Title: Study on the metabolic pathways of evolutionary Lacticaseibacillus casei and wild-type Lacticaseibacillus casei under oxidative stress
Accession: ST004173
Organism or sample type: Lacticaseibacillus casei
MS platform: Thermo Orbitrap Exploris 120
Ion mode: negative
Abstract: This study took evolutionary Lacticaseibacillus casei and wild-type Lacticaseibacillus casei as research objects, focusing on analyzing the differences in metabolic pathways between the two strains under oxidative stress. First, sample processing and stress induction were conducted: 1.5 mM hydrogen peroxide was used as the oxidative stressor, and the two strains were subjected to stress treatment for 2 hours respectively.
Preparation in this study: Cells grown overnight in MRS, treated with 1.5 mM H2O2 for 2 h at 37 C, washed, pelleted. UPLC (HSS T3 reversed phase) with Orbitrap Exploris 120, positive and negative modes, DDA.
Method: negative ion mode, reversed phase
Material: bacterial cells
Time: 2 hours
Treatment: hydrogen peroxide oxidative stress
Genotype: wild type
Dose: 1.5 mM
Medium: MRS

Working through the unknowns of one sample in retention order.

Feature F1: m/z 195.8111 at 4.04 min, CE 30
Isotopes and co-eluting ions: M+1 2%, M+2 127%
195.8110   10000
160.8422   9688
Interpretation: Likely inorganic or metal-containing ion. (p = 0.80)

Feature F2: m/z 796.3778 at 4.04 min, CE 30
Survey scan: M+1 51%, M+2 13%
676.3351   10000
561.2723   7217 = C31H37N4O6-
114.0561   3826 = C5H8NO2-
455.2293   1445
374.1719   1153 = C19H24N3O5-
543.2623   1130 = C31H35N4O5-
437.2187   1113
591.2844   973
634.3250   833 = C34H44N5O7-
330.1824   821 = C18H24N3O3-
706.3450   684 = C37H48N5O9-
224.1409   632 = C11H18N3O2-
750.4167   614
519.2619   585 = C29H35N4O5-
677.3398   577
259.1091   518 = C14H15N2O3-
570.2941   479 = C29H40N5O7-
318.1824   452 = C17H24N3O3-
531.2601   429
597.3428   392
562.2725   351
469.2819   349
796.3783   337 = C40H54N5O12- (precursor)
372.1947   306
Interpretation: C40H54N5O12-; most likely C40H55N5O12 as [M-H]-. No structure assigned. (p = 0.75)

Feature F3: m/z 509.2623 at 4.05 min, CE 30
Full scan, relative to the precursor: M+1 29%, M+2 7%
114.0560   10000 = C5H8NO2-
350.2086   2385 = C18H28N3O4-
322.2128   2032 = C17H28N3O3-
280.2023   1843 = C15H26N3O2-
281.2485   1820 = C18H33O2-
157.0983   1718 = C7H13N2O2-
465.2731   1234 = C23H37N4O6-
437.2801   1052
209.1301   797 = C11H17N2O2-
140.0721   793 = C7H10NO2-
306.2183   693 = C17H28N3O2-
251.1406   526 = C13H19N2O3-
227.1387   496
393.2895   426
152.9959   383
226.9473   373
207.1525   371
192.1031   356
324.1932   352
Interpretation: C24H37N4O8-; most likely C24H38N4O8 as [M-H]-. No structure assigned. Likely class: Carboxylic acids and derivatives. (p = 0.87)

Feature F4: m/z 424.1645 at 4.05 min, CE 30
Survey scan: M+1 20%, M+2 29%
388.1877   10000 = C20H26N3O5-
257.0926   3821 = C14H13N2O3-
130.0873   2363 = C6H12NO2-
127.0514   1885 = C5H7N2O2-
164.0721   1257 = C9H10NO2-
344.1940   1038
223.1089   966 = C11H15N2O3-
240.1342   500
179.8381   380
62.0273   375
Interpretation: Best ion formula, uncertain: C20H27ClN3O5-. (p = 0.51)

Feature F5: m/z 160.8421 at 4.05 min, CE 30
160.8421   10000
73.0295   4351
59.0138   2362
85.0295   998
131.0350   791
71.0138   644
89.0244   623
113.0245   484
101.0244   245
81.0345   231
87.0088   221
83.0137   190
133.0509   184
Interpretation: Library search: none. Formula: undetermined. The spectrum may be mixed.

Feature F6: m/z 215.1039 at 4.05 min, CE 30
125.8734   10000
127.8702   9429
88.0404   4731 = C3H6NO2-
215.1041   4436 = C9H15N2O4- (precursor)
82.0662   4348 = C5H8N-
96.0328   3914 = C4H4N2O-•
171.1136   3887 = C8H15N2O2-
59.0138   3271 = C2H3O2-
114.0195   3179 = C4H4NO3-
197.1188   2487
156.0667   1746 = C7H10NO3-
130.0878   1648 = C6H12NO2-
153.1039   1614 = C8H13N2O-
84.0819   1038 = C5H10N-
86.0247   917 = C3H4NO2-
153.1286   904
118.9298   668
Interpretation: C9H15N2O4-; most likely C9H16N2O4 as [M-H]-. No structure assigned. Likely class: Carboxylic acids and derivatives. (p = 0.74) The spectrum may be mixed.
Candidates for C9H16N2O4 [M-H]-, with the chance of each: CC(C)CC(=NO)C(=O)NC(C)C(=O)O (in silico), p=0.15; something else, p=0.85

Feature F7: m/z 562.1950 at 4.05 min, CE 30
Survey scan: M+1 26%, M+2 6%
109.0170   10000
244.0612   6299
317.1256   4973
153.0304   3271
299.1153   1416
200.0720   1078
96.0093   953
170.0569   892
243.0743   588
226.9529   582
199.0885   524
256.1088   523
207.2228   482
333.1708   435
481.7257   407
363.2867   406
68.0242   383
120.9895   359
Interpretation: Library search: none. Tentative formulas, best first: C28H28N5O8- 0.10. Low-mass fragments fit 170.0569 C6H8N3O3-, 153.0304 C6H5N2O3-, 96.0093 C4H2NO2-.

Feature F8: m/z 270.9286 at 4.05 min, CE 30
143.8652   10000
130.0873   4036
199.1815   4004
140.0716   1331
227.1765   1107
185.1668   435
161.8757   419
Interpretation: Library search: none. Formula: undetermined. The spectrum may be mixed.

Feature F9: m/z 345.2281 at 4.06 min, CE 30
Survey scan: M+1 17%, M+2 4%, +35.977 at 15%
345.2279   10000 = C18H33O6- (precursor)
201.1132   4155 = C10H17O4-
257.1753   2129 = C14H25O4-
90.9335   1895
239.1658   1024 = C14H23O3-
217.9964   870
309.2061   609 = C18H29O4-
171.1027   589 = C9H15O3-
87.0452   569 = C4H7O2-
221.1549   536
327.2183   529 = C18H31O5-
291.1948   344
107.0865   226 = C8H11-
91.9415   225
111.9332   211
320.1418   210
78.8729   204
125.0971   193 = C8H13O-
Interpretation: Tentatively the lipid FA 18:1;O4 (C18H34O6, [M-H]-). (p = 0.63)

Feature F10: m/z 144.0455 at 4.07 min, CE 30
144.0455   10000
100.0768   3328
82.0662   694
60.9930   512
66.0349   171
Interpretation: Best ion formula, uncertain: C9H6NO-. The spectrum may be mixed.

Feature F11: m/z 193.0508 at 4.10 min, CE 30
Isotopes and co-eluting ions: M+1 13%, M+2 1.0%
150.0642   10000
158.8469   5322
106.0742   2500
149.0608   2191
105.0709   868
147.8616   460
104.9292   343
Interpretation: C10H9O4-; most likely C10H10O4 as [M-H]-. No structure assigned. Some main peaks are unassigned, so the spectrum may be mixed.

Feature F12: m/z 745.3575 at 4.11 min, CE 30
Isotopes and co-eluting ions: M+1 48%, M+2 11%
630.2933   10000 = C34H40N5O7-
745.3562   4604 = C39H49N6O9- (precursor)
127.0513   2964 = C5H7N2O2-
114.0560   2190 = C5H8NO2-
387.2038   1504 = C20H27N4O4-
242.1185   1133 = C15H16NO2-
257.0938   1112 = C14H13N2O3-
374.1721   1085 = C19H24N3O5-
524.2510   1074 = C27H34N5O6-
259.1103   797
224.1402   731 = C11H18N3O2-
586.3040   645 = C33H40N5O5-
631.2947   592
502.2360   570
259.1468   519
330.1821   497 = C18H24N3O3-
326.1866   465 = C19H24N3O2-
215.1192   385
372.1936   377
388.1888   370
595.3243   345
480.2598   305
701.3693   304
Interpretation: Best ion formula, uncertain: C39H49N6O9-. (p = 0.82)

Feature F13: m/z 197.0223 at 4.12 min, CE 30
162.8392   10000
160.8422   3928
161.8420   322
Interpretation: Likely inorganic or metal-containing ion. (p = 0.80) The spectrum may be mixed.

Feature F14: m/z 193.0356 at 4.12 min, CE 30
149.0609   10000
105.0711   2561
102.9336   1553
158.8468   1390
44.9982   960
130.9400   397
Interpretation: Best ion formula, uncertain: C6H9O7-. Some main peaks are unassigned, so the spectrum may be mixed. The spectrum may be mixed.

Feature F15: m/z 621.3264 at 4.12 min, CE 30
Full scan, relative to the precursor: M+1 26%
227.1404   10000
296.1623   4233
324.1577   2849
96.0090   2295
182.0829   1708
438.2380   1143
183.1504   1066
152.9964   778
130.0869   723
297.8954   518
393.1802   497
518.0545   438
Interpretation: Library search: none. Formula: undetermined. Low-mass fragments fit 130.0869 C6H12NO2-, 96.0090 C4H2NO2-.

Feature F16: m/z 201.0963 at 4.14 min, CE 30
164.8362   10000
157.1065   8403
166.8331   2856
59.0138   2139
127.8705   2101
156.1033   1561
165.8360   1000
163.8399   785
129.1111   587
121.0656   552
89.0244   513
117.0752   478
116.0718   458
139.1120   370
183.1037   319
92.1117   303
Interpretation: The ion is C9H14NO4-. What was isolated is the M+1 isotope of that ion. The spectrum may be mixed.

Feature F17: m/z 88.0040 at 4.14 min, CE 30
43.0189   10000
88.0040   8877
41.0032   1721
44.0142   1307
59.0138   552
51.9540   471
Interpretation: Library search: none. Formula: undetermined. Losses from the precursor: CO2 to 44.0142. Low-mass fragments fit 41.0032 C2HO-.

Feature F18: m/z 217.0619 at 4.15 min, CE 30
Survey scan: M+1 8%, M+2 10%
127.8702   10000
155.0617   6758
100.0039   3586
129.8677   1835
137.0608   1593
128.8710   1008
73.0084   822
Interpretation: C11H9N2O3-; most likely C11H10N2O3 as [M-H]-. No structure assigned.

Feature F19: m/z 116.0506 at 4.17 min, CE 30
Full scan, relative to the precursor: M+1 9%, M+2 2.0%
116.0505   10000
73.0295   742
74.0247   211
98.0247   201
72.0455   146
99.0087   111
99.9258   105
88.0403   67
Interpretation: Best ion formula, uncertain: C8H6N-.
